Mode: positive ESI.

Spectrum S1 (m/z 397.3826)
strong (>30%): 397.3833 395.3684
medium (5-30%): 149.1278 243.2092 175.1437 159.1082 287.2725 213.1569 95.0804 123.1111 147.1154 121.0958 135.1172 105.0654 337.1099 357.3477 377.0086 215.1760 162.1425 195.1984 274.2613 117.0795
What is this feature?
Ion formula probably C29H49+. Observed at 6.0 min.

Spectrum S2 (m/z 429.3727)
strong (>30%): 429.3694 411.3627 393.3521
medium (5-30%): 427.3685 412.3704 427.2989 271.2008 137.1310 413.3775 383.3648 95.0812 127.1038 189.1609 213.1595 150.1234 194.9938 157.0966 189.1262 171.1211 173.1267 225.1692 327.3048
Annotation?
Ion formula C29H49O2+; adduct and structure open. Observed at 6.0 min.

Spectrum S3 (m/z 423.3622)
strong (>30%): 423.3623 [C30H47O+ precursor] 327.2679 [C23H35O+ loss of C7H12]
medium (5-30%): 219.1723 [C15H23O+] 339.2672 [C24H35O+ loss of C6H12] 217.1923 [C16H25+] 328.2700 205.1918 121.0972 205.1566 [C14H21O+] 109.0956 147.1122 175.1468 [C13H19+] 161.1291 193.1570 [C13H21O+] 135.1133 245.2233 [C18H29+] 231.2093 [C17H27+] 313.2513 [C22H33O+] 177.1248 [C12H17O+]
weak (<5%): 203.1775 [C15H23+] 95.0793 245.1861
Annotation?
Likely formula C30H46O ([M+H]+, ion C30H47O+). Observed at 6.0 min.

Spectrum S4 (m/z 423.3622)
strong (>30%): 423.3621 [C30H47O+ precursor] 327.2674 [C23H35O+ loss of C7H12]
medium (5-30%): 219.1724 [C15H23O+] 339.2692 [C24H35O+ loss of C6H12] 217.1939 [C16H25+] 328.2691 137.1272 121.0959 175.1463 [C13H19+] 203.1793 [C15H23+] 201.1618 [C15H21+] 95.0784 147.1120 107.0795 245.2249 [C18H29+] 133.0978 259.2042 [C18H27O+] 205.1944 [C15H25+] 193.1549 231.2082 [C17H27+] 149.1266 205.1551
Best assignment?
Likely formula C30H46O ([M+H]+, ion C30H47O+). Observed at 6.0 min.

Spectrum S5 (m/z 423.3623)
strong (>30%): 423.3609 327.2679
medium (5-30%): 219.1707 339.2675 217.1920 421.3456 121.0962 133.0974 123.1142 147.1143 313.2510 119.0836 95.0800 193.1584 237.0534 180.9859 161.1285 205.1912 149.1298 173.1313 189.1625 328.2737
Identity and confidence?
Likely formula C30H46O ([M+H]+, ion C30H47O+). Observed at 6.0 min.

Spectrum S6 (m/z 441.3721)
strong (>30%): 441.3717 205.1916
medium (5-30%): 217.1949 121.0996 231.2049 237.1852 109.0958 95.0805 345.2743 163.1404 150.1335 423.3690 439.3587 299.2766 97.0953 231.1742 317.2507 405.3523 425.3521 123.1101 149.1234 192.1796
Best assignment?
Ion formula probably C30H49O2+. Observed at 6.0 min.

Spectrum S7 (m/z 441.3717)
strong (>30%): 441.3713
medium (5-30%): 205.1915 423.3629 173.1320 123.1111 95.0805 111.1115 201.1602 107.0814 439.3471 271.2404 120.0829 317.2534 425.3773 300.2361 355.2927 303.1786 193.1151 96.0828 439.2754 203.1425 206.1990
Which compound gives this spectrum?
Ion formula probably C30H49O2+. Observed at 6.1 min.

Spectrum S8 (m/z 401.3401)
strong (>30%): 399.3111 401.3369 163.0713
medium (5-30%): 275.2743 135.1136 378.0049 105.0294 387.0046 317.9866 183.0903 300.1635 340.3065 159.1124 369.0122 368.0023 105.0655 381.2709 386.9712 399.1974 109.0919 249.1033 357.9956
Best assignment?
Ion formula C27H45O2+; adduct and structure open. This scan alone may not settle the call. Much of the strong signal is not assigned to this ion. Observed at 6.1 min.

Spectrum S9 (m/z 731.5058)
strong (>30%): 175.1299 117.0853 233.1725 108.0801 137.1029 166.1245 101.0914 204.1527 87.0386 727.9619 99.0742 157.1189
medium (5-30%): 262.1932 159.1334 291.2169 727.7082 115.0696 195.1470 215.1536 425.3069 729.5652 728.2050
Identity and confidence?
Ion formula probably C41H73NaO7P+. Another ion of the same compound would help confirm this. Much of the strong signal is not assigned to this ion. Observed at 6.1 min.

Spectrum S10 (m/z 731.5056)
strong (>30%): 175.1311 [C9H19O3+] 117.0863 233.1718 [C12H25O4+] 166.1239 87.0365 137.1036 108.0811 291.2180 101.0902
medium (5-30%): 229.1407 115.0696 157.1162 262.1925 727.7150 728.2057 176.1336 215.1571 81.0238 204.1501 200.1198 186.1225 195.1447
Which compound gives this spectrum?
Ion formula probably C41H73NaO7P+. Another ion of the same compound would help confirm this. Observed at 6.1 min.

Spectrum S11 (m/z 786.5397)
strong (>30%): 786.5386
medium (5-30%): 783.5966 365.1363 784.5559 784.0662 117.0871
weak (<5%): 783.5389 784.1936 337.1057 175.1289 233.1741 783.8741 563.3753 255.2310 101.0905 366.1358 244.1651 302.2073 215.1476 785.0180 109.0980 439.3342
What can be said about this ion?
Ion formula probably C46H77NO7P+. Another ion of the same compound would help confirm this. Observed at 6.2 min.

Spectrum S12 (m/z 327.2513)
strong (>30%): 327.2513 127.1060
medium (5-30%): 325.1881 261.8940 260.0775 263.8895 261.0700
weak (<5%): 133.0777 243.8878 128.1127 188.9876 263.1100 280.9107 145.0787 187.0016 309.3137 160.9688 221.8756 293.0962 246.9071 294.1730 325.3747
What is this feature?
Ion formula probably C19H35O4+. This scan alone may not settle the call. Observed at 6.3 min.

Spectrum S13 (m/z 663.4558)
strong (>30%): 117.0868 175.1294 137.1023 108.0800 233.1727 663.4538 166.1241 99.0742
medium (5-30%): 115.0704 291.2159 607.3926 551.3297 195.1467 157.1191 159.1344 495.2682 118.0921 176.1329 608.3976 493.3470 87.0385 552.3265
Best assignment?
Ion formula C42H64O4P+; adduct and structure open. This scan alone may not settle the call. Much of the strong signal is not assigned to this ion. Observed at 6.3 min.

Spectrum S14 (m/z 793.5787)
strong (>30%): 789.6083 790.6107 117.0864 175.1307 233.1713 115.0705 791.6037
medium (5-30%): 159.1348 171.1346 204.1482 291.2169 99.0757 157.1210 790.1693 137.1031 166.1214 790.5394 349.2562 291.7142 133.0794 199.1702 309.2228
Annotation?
Ion formula probably C44H83NaO8P+. Another ion of the same compound would help confirm this. Much of the strong signal is not assigned to this ion. Observed at 6.3 min.

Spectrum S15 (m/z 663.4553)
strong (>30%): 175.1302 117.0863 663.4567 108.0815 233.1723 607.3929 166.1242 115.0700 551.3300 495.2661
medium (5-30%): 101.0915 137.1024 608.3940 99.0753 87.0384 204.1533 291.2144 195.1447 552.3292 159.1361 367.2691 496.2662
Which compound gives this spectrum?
Ion formula C42H64O4P+; adduct and structure open. This scan alone may not settle the call. Much of the strong signal is not assigned to this ion. Observed at 6.3 min.

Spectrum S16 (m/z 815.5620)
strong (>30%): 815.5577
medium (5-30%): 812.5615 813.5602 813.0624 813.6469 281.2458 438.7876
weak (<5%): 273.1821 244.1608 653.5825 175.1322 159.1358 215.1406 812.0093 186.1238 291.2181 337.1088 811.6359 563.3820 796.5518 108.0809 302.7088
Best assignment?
Ion formula probably C46H81NaO8P+. Another ion of the same compound would help confirm this. Observed at 6.3 min.

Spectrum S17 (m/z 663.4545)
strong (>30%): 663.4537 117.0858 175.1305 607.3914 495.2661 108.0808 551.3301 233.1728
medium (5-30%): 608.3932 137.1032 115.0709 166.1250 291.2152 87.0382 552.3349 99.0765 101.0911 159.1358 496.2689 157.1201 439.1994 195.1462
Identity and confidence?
Ion formula C42H64O4P+; adduct and structure open. This scan alone may not settle the call. Observed at 6.3 min.

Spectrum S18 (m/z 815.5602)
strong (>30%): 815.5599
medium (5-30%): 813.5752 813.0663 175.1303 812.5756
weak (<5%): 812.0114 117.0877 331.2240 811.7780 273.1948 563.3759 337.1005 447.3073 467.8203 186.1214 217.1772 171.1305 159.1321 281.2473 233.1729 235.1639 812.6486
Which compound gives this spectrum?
Ion formula probably C46H81NaO8P+. Another ion of the same compound would help confirm this. Observed at 6.3 min.

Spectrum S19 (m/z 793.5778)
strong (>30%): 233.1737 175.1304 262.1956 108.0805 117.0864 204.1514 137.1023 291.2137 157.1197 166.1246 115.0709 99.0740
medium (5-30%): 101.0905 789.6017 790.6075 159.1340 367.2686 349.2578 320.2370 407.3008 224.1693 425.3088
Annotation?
Ion formula probably C44H83NaO8P+. Another ion of the same compound would help confirm this. Much of the strong signal is not assigned to this ion. Observed at 6.3 min.

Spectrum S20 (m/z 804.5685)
strong (>30%): 244.1642 [C11H22N3O3+] 186.1199 117.0861 505.3341 [C25H50N2O6P+] 175.1297 215.1432 [C15H19O+] 115.0706 801.0408 331.2245 563.3726 273.1872 233.1751 447.2914 800.5372 302.2084 621.4130 389.2491 679.4623 [C39H68O7P+] 795.5416 801.5369 157.1191 737.5052
Identity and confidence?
Ion formula probably C45H79N3O7P+. Another ion of the same compound would help confirm this. Observed at 6.3 min.

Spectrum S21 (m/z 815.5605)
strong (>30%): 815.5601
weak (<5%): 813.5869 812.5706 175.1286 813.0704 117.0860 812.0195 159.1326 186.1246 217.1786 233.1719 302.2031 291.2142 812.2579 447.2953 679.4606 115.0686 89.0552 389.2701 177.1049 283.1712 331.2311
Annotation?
Ion formula probably C46H81NaO8P+. Another ion of the same compound would help confirm this. Observed at 6.4 min.

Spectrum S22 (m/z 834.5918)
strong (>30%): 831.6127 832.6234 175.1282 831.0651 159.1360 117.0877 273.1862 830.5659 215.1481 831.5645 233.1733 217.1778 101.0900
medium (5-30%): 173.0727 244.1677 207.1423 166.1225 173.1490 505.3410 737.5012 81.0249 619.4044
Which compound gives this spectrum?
Ion formula probably C48H85NO8P+. This scan alone may not settle the call. Observed at 6.4 min.

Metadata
Organism: Homo sapiens
Instrument: maXis
Clinical group: healthy
Material: skin
Study: DrugMetabolism
